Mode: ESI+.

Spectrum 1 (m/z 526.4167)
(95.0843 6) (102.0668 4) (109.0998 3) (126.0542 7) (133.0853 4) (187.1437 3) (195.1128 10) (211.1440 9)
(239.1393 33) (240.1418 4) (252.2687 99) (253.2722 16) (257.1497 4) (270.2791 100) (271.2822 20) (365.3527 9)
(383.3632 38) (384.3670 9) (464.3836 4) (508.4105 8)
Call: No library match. Tentative formulas, best first: C29H56N3O5+, score 0.10. Observed at 11.6 min.

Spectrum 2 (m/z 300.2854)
(97.1006 9) [C7H13+] (111.1158 5) [C8H15+] (240.2681 100) [C16H34N+] (241.2716 27) (282.2786 13) [C18H36NO+]
Call: Composition C18H38NO2+; not identified further. A better scan would help confirm this. (p = 0.90). Observed at 11.7 min.
Chance of each structure for C18H37NO2 [M+H]+: N-(16-hydroxyhexadecyl)acetamide, CC(=O)NCCCCCCCCCCCCCCCCO: 8%; 3-dehydro-sphinganine, CCCCCCCCCCCCCCCC(=O)C(N)CO: 3%; something else: 89%

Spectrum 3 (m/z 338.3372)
(95.0847 87) [C7H11+] (97.0632 53) [C6H9O+] (97.1002 100) [C7H13+] (100.0750 76) [C5H10NO+] (107.0846 32) [C8H11+] (109.0999 37) [C8H13+] (111.0795 49) [C7H11O+] (111.1166 46) [C8H15+]
(114.0905 65) [C6H12NO+] (121.1001 42) [C9H13+] (123.1159 32) [C9H15+] (125.0946 31) [C8H13O+] (125.1323 19) [C9H17+] (128.1076 30) [C7H14NO+] (135.0034 16) (135.1168 48) [C10H15+]
(137.1324 20) [C10H17+] (139.1109 38) [C9H15O+] (139.1476 13) [C10H19+] (142.1222 31) [C8H16NO+] (149.1327 37) [C11H17+] (153.1263 16) [C10H17O+] (156.1373 16) [C9H18NO+] (163.1472 38) [C12H19+]
(170.1550 20) (303.3050 24) [C22H39+] (321.3163 25) [C22H41O+] (338.3414 65) [C22H44NO+ precursor]
Call: Tentatively the lipid FA 22:1 amide (C22H43NO, [M+H]+). (p = 0.50). Observed at 14.6 min.

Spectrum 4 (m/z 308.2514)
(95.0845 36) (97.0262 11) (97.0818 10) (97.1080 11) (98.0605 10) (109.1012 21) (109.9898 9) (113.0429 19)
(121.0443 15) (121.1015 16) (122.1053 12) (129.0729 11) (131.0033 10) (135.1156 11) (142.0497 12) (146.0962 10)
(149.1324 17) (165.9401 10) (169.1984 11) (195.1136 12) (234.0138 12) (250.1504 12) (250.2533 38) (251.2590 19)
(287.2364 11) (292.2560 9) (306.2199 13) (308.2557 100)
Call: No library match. No confident formula. Observed at 11.3 min.

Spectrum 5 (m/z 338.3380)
(95.0846 40) [C7H11+] (96.0866 5) (97.0644 28) [C6H9O+] (97.0999 100) [C7H13+] (98.1034 9) (100.0744 37) [C5H10NO+] (107.0847 27) [C8H11+] (109.1005 30) [C8H13+]
(111.0792 28) [C7H11O+] (111.1162 36) [C8H15+] (114.0903 32) [C6H12NO+] (121.1008 29) [C9H13+] (123.1164 19) [C9H15+] (125.0948 17) [C8H13O+] (128.1066 18) [C7H14NO+] (135.0022 6)
(135.1163 33) [C10H15+] (139.1107 14) [C9H15O+] (139.1479 8) [C10H19+] (142.1210 8) [C8H16NO+] (149.1321 20) [C11H17+] (153.1274 14) [C10H17O+] (163.1476 13) [C12H19+] (170.1537 5) [C10H20NO+]
(177.1648 9) [C13H21+] (303.3053 18) [C22H39+] (321.3147 17) [C22H41O+] (338.3425 31) [C22H44NO+ precursor]
Call: Tentatively the lipid FA 22:1 amide (C22H43NO, [M+H]+). (p = 0.51). Observed at 14.5 min.

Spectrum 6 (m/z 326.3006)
(95.0841 43) [C7H11+] (96.0871 4) (97.1002 13) [C7H13+] (109.1003 29) [C8H13+] (111.1158 6) [C8H15+] (114.1284 4) (123.1158 7) [C9H15+] (156.1379 3)
(266.2841 100) [C18H36N+] (267.2879 23) (268.2916 3) (308.2954 20) [C20H38NO+] (309.2996 5)
Call: Best ion formula, uncertain: C20H40NO2+. (p = 0.79). Observed at 12.2 min.

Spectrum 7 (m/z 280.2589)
(95.0520 4) (95.0842 100) [C7H11+] (96.0873 7) (97.0996 16) [C7H13+] (105.0447 3) (107.0832 5) [C8H11+] (109.0999 42) [C8H13+] (119.0848 5) [C9H11+]
(121.0997 5) [C9H13+] (123.1165 11) [C9H15+] (128.1461 5) (133.0993 3) (137.1315 4) [C10H17+] (142.1606 3) (149.0232 14) (182.1888 4)
(191.0857 11) (192.0925 14) (203.0859 4) (204.0905 4) (205.1012 5) (220.0884 14) (222.0936 3) (224.2368 62) [C15H30N+]
(225.2420 4) (238.2526 25) [C16H32N+] (239.2559 9) (266.2489 5) [C17H32NO+]
Call: Best ion formula, uncertain: C18H34NO+. A better scan would help confirm this. (p = 0.61). Observed at 10.8 min.

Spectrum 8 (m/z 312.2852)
(95.0843 35) [C7H11+] (97.1002 9) [C7H13+] (109.1003 17) [C8H13+] (123.1160 6) [C9H15+] (252.2685 100) [C17H34N+] (253.2718 18) (294.2792 11) [C19H36NO+]
Call: Best ion formula, uncertain: C19H38NO2+. A better scan would help confirm this. (p = 0.65). Observed at 11.5 min.

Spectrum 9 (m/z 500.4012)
(97.1000 4) (102.0664 4) (116.0700 3) (126.0547 7) [C6H8NO2+] (133.0851 5) (195.1133 9) [C10H15N2O2+] (211.1445 10) (226.2527 100) [C15H32N+]
(227.2560 15) (239.1390 24) (240.1431 3) (244.2635 85) [C15H34NO+] (245.2672 13) (254.2470 4) (339.3382 6) [C21H43N2O+] (357.3481 30)
(358.3500 8) (482.3954 7) [C27H52N3O4+]
Call: Best ion formula, uncertain: C27H54N3O5+. (p = 0.61). Observed at 11.3 min.

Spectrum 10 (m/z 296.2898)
(95.0956 4) (97.1000 15) [C7H13+] (100.0746 4) (110.0936 7) (111.1165 7) [C8H15+] (113.1301 4) [C8H17+] (124.0739 3) (125.1315 4)
(142.1599 3) (227.1844 4) (240.2729 3) (254.2844 100) [C17H36N+] (255.2880 12)
Call: Best ion formula, uncertain: C19H38NO+. Another ion of the same compound would help confirm this. (p = 0.61). Observed at 12.4 min.

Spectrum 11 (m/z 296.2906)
(96.0868 4) (97.0999 20) [C7H13+] (105.0697 7) [C8H9+] (107.0826 3) (111.1147 9) [C8H15+] (130.0621 6) (152.9978 3) (154.9611 5)
(155.9589 3) (159.0973 5) (170.1533 4) [C10H20NO+] (182.9972 3) (183.1317 4) (184.1692 6) [C11H22NO+] (184.2081 6) (190.0020 3)
(195.0915 3) (200.1329 4) (212.1993 4) (226.1121 4) (239.1501 4) (254.2836 100) [C17H36N+] (255.2866 26) (281.2730 5)
Call: Best ion formula, uncertain: C19H38NO+. Another ion of the same compound would help confirm this. (p = 0.65). Observed at 12.5 min.

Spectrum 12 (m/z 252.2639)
(95.0850 100) [C7H11+] (96.0885 5) (97.1006 8) [C7H13+] (97.9883 10) (98.0960 11) [C6H12N+] (99.9463 6) (107.0875 18) (109.1005 14) [C8H13+]
(110.8836 12) (112.1219 5) (115.0541 14) (117.9571 10) (123.1149 19) [C9H15+] (127.9797 10) (134.9326 8) (136.8821 7)
(164.9766 14) (168.9933 7) (173.9175 6) (198.0914 5) (204.0924 8) (209.0653 10) (246.0556 4) (249.1440 10)
(252.2678 62) [C17H34N+ precursor]
Call: Likely formula C17H33N ([M+H]+, ion C17H34N+). A better scan would help confirm this. (p = 0.73). Observed at 11.6 min.

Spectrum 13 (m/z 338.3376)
(95.0844 55) [C7H11+] (97.0633 22) [C6H9O+] (97.1001 100) [C7H13+] (100.0748 41) [C5H10NO+] (107.0851 30) [C8H11+] (109.1000 16) [C8H13+] (111.0794 42) [C7H11O+] (111.1164 31) [C8H15+]
(114.0911 39) [C6H12NO+] (121.0998 28) [C9H13+] (122.1029 7) (123.1169 10) [C9H15+] (125.0957 24) [C8H13O+] (125.1320 9) [C9H17+] (128.1069 26) [C7H14NO+] (135.1161 35) [C10H15+]
(139.1113 13) [C9H15O+] (142.1225 12) [C8H16NO+] (149.1319 27) [C11H17+] (153.1270 19) [C10H17O+] (156.1384 8) [C9H18NO+] (163.1497 10) (177.1651 17) (195.1730 8) [C13H23O+]
(212.2012 10) [C13H26NO+] (233.2271 7) (303.3041 13) [C22H39+] (321.3172 7)
Call: Tentatively the lipid FA 22:1 amide (C22H43NO, [M+H]+). (p = 0.50). Observed at 14.5 min.

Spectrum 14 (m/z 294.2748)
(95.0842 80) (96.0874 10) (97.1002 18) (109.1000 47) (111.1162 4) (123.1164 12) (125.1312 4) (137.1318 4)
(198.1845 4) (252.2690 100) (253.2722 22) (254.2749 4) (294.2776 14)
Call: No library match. Tentative formulas, best first: C19H36NO+, score 0.43. By mass alone: 97.1002 C7H13+. Observed at 11.5 min.

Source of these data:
Source: Photorhabdus or Xenorhabdus
Instrument: impact
Preparation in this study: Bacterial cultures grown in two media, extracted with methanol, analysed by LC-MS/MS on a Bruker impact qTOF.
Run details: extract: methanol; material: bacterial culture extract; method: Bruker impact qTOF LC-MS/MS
Title: PhotoXeno Thai screen
